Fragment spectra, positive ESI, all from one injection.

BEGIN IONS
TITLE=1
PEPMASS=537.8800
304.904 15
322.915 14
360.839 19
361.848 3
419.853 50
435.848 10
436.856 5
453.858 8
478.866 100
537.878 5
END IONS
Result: Reads as inorganic or metal-containing ion. Elutes at 25.9 min.

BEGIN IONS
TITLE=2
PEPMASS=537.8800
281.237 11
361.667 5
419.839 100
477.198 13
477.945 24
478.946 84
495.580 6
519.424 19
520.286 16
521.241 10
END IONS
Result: Reads as inorganic or metal-containing ion. This scan alone may not settle the call. Elutes at 25.9 min.

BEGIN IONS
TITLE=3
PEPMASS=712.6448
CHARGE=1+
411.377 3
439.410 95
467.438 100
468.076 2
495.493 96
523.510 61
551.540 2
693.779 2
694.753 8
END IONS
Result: Ion formula probably C43H86NO6+. This scan alone may not settle the call. Much of the strong signal is not assigned to this ion. Elutes at 26.0 min.

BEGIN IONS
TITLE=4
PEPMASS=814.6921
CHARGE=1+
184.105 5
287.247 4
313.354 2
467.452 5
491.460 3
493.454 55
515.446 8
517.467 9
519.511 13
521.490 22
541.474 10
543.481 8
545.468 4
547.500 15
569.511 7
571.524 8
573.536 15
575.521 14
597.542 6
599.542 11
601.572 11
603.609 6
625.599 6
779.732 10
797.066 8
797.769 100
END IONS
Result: Ion formula probably C51H92NO6+. Much of the strong signal is not assigned to this ion. Elutes at 26.0 min.

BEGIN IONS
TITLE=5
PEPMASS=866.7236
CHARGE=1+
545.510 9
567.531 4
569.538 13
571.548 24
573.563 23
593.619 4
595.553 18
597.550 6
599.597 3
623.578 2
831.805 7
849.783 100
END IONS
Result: Ion formula probably C55H96NO6+. This scan alone may not settle the call. Much of the strong signal is not assigned to this ion. Elutes at 26.1 min.

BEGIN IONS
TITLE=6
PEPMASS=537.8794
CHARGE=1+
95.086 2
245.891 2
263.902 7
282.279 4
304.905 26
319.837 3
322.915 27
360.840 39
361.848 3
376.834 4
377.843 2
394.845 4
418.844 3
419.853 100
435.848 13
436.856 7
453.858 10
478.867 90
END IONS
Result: Reads as inorganic or metal-containing ion. Elutes at 26.1 min.

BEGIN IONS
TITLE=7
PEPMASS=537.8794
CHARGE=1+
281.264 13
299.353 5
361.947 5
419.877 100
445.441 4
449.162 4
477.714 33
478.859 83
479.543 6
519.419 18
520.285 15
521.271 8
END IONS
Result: Reads as inorganic or metal-containing ion. This scan alone may not settle the call. Elutes at 26.1 min.

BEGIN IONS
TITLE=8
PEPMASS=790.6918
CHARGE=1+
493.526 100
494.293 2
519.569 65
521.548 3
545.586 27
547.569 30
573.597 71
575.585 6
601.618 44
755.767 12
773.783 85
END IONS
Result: Ion formula probably C49H92NO6+. This scan alone may not settle the call. Elutes at 26.1 min.

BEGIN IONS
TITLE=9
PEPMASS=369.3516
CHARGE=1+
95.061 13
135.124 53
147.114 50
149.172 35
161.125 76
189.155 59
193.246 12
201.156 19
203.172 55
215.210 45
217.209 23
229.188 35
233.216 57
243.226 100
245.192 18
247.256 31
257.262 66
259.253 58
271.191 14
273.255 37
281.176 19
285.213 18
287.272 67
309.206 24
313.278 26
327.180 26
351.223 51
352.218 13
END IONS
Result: The ion is C27H45+. This scan alone may not settle the call. Much of the strong signal is not assigned to this ion. Elutes at 26.1 min.

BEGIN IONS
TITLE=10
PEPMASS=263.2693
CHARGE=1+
104.992 2
132.138 100 C7H18NO+
END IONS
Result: Ion formula probably C14H35N2O2+. Elutes at 26.1 min.

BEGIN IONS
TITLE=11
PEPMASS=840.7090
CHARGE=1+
267.218 2
285.235 4
339.319 2
493.492 8
519.538 31
521.509 64 C38H65+
541.496 6 C37H65O2+
543.498 8 C33H67O5+
545.521 8
547.535 6
567.515 7 C39H67O2+
569.529 9 C39H69O2+
571.537 5
573.560 21 C39H73O2+
575.588 9
595.513 7
597.591 9
599.587 11
601.618 7
623.580 4
625.593 7 C43H77O2+
793.574 3
805.800 9
823.792 100
END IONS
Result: Ion formula probably C53H94NO6+. Elutes at 26.2 min.

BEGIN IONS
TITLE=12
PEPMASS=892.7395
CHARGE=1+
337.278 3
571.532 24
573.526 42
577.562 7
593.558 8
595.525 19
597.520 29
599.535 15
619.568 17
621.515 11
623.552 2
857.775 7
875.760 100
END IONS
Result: Ion formula probably C57H98NO6+. Elutes at 26.2 min.

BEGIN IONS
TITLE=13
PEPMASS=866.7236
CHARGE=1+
285.257 5 C21H33+
337.309 3
519.496 4
545.529 33 C37H69O2+
547.510 59 C36H67O3+
549.473 3
551.549 3
567.474 3
569.508 13
571.521 11 C42H67+
573.536 11
593.557 12
595.488 8
597.530 5
599.563 14 C37H75O5+
601.554 5 C40H73O3+
621.527 12 C42H69O3+
623.532 9
831.792 7
849.774 100
END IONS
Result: Ion formula probably C55H96NO6+. This scan alone may not settle the call. Elutes at 26.2 min.

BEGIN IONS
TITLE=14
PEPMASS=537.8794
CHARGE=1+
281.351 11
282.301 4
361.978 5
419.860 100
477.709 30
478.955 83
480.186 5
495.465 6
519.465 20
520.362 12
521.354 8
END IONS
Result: Reads as inorganic or metal-containing ion. Elutes at 26.3 min.

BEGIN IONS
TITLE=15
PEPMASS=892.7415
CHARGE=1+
91.054 13 C7H7+
93.070 13 C7H9+
95.085 22 C7H11+
105.070 10 C8H9+
107.086 10 C8H11+
109.101 13 C8H13+
117.070 9 C9H9+
119.086 14 C9H11+
121.101 20 C9H13+
131.086 13 C10H11+
133.101 13 C10H13+
135.117 17 C10H15+
145.101 8 C11H13+
147.117 9 C11H15+
149.133 9 C11H17+
159.117 8 C12H15+
161.133 8 C12H17+
201.164 10 C15H21+
311.259 15 C19H35O3+
317.209 100
318.213 22
337.274 10 C21H37O3+
547.474 21 C35H63O4+
571.473 15 C37H63O4+
573.489 31 C37H65O4+
597.488 16 C39H65O4+
621.488 13 C41H65O4+
635.466 12 C41H63O5+
END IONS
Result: The ion is C57H98NO6+. Elutes at 26.4 min.

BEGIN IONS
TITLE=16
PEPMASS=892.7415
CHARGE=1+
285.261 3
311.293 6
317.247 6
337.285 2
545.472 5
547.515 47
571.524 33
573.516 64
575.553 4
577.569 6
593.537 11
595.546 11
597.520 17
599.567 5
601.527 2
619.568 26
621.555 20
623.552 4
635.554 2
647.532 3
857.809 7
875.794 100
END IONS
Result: The ion is C57H98NO6+. This scan alone may not settle the call. Elutes at 26.4 min.

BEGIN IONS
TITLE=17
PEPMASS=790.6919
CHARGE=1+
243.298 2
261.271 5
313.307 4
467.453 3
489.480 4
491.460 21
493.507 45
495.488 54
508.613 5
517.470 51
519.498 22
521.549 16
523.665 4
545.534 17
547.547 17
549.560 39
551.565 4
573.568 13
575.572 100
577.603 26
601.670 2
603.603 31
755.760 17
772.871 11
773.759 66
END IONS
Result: Ion formula probably C49H92NO6+. Elutes at 26.4 min.

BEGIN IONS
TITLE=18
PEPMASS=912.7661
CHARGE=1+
91.054 2
95.085 7 C7H11+
97.101 3
107.086 2
109.101 10 C8H13+
121.101 6 C9H13+
123.117 5 C9H15+
133.101 3
135.117 7 C10H15+
149.133 3
163.148 2
184.074 5
217.195 3
263.238 5 C18H31O+
265.253 9 C18H33O+
337.275 4
339.289 8 C21H39O3+
599.500 3
601.519 100 C39H69O4+
603.534 11 C39H71O4+
END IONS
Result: Ion formula probably C57H102NO7+. Elutes at 26.4 min.

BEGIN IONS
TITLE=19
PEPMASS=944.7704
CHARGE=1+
269.262 2
311.289 4
337.299 9
573.548 2
597.630 12
599.574 100 C41H75O2+
601.642 4
621.590 3
623.595 64 C40H79O4+
625.579 8
645.668 3
647.579 29 C45H75O2+
649.581 4
909.830 6
927.837 80
END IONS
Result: Ion formula probably C61H102NO6+. Elutes at 26.6 min.

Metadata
Instrument: LTQ Velos ETD
Study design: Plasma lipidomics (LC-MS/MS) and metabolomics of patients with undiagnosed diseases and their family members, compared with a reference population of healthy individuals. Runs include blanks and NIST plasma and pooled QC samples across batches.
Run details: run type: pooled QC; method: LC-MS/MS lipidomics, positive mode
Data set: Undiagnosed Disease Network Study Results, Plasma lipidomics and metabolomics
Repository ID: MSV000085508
